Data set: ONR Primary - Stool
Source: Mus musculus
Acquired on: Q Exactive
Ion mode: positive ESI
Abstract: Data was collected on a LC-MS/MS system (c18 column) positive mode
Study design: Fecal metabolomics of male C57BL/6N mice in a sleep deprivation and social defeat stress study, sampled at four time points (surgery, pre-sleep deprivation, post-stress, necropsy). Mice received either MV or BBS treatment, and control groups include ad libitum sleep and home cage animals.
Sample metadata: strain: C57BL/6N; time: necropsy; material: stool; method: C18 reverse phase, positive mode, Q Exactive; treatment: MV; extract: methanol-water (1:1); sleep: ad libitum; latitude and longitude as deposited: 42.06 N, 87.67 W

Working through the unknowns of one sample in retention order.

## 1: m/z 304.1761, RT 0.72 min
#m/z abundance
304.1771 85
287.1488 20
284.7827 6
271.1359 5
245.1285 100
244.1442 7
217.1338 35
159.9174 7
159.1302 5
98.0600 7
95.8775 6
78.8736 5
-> Precursor loses NH3 to 287.1488. Likely N=C(N)NCCCC1NC(=O)C(Cc2ccccc2)NC1=O or a close isomer (C15H21N5O2, [M+H]+). Class: Carboxylic acids and derivatives. (p = 0.72).
Chance of each structure for C15H21N5O2 [M+H]+: N=C(N)NCCCC1NC(=O)C(Cc2ccccc2)NC1=O (0.72) | none of these (0.28)

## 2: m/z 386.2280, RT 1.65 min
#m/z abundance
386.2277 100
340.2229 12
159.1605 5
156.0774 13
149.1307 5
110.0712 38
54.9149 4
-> Precursor loses CH2O2 to 340.2229. Best ion formula, uncertain: C18H32N3O6+. Class: Carboxylic acids and derivatives. (p = 0.62)

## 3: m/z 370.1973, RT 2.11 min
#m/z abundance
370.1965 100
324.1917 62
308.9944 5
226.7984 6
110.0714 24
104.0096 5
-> Precursor loses CH2O2 to 324.1917. Likely formula C17H27N3O6 ([M+H]+, ion C17H28N3O6+). Class: Carboxylic acids and derivatives. A better scan would help confirm this. (p = 0.80).
Chance of each structure for C17H27N3O6 [M+H]+: O=C(O)CCCCCCCCC(O)C(=O)NC(Cc1cnc[nH]1)C(=O)O (in silico) (0.06) | O=C(O)CCCCCCCC(O)CC(=O)NC(Cc1cnc[nH]1)C(=O)O (in silico) (0.04) | none of these (0.90)

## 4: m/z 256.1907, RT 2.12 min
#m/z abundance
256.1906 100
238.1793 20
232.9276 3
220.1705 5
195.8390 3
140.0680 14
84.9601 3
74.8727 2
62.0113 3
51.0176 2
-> Precursor loses H2O to 238.1793, 2 H2O to 220.1705. Best ion formula, uncertain: C14H26NO3+.

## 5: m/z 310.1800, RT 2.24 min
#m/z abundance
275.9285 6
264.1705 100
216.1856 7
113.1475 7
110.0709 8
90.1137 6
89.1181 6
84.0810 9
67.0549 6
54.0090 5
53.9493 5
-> Small ions: 110.0709 C5H8N3+, 84.0810 C5H10N+, 67.0549 C5H7+.

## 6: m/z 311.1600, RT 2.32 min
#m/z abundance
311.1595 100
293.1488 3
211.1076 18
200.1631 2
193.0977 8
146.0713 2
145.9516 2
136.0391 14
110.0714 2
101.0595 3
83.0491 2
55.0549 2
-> Precursor loses H2O to 293.1488. Best ion formula, uncertain: C15H23N2O5+. A better scan would help confirm this. (p = 0.74)

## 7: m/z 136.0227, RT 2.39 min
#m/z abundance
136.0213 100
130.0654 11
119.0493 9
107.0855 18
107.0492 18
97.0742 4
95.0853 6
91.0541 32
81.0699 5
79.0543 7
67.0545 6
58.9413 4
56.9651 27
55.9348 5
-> Unknown.

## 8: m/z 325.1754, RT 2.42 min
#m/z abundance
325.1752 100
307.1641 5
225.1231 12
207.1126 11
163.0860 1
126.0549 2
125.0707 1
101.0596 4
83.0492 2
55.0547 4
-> Precursor loses H2O to 307.1641. Likely formula C16H24N2O5 ([M+H]+, ion C16H25N2O5+). A better scan would help confirm this. (p = 0.73)

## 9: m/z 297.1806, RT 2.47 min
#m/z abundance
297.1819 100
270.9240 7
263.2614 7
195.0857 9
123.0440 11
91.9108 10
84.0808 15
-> Best ion formula, uncertain: C15H25N2O4+.

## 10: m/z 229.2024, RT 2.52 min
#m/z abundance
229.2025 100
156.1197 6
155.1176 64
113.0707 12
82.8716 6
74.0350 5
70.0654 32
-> Likely formula C11H24N4O ([M+H]+, ion C11H25N4O+). (p = 0.88).
Chance of each structure for C11H24N4O [M+H]+: NCCCNCCCCN1CCCNC1=O (in silico) (0.15) | N-(3-aminopropyl)-N'-(3-isocyanatopropyl)butane-1,4-diamine, NCCCNCCCCNCCCN=C=O (0.03) | none of these (0.82)

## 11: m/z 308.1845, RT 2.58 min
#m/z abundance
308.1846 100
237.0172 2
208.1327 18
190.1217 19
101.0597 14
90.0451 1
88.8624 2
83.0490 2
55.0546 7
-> Best ion formula, uncertain: C17H26NO4+. (p = 0.77)

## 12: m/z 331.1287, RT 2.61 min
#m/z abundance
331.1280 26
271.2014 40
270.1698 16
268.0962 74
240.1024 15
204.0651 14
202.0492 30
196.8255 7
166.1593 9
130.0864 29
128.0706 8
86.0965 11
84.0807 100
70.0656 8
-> Best ion formula, uncertain: C17H19N2O5+. This ion alone may not settle the call. (p = 0.63)

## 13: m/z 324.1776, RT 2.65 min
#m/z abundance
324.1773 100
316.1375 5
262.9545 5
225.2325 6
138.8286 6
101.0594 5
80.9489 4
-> Best ion formula, uncertain: C15H27NNaO5+. A better scan would help confirm this.

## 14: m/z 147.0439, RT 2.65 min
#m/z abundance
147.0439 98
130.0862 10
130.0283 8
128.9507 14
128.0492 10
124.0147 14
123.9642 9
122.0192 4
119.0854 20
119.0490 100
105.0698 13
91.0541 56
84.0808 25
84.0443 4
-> Precursor loses CO to 119.0490. Small ions: 91.0541 C7H7+, 84.0808 C5H10N+. Possible markers: 91.0541 (benzyl or tropylium), 84.0808 (lysine or pipecolate immonium).

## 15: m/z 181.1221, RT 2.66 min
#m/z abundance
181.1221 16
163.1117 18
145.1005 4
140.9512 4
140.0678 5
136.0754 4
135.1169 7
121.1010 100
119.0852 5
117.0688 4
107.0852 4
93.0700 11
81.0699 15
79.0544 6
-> Precursor loses H2O to 163.1117, C2H4O2 to 121.1010. Likely formula C11H16O2 ([M+H]+, ion C11H17O2+). (p = 0.89)
